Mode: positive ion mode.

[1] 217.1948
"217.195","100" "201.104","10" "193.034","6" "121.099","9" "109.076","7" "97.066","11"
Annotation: Ion formula probably C16H25+. Another ion of the same compound would help confirm this. Eluted at 349 s.

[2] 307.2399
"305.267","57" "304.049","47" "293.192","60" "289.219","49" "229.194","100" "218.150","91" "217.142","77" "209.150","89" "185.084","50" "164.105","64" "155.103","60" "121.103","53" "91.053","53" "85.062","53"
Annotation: Mass differences fit C6H6 to 229.194. No confident formula. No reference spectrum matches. Eluted at 341 s.

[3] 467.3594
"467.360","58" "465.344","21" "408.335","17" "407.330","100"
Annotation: Formula candidates: C23H52N2O5P+ 0.09. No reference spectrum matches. Eluted at 469 s.

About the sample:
Sample origin: Homo sapiens
Acquired on: maXis
Preparation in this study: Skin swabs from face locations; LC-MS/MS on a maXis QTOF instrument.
Sample metadata: time: day 14, 0 hours after use; material: facial skin swab; treatment: Colgate facial cleanser
Title: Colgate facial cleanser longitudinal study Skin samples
Tags: Facial cleanser, skin, temporal
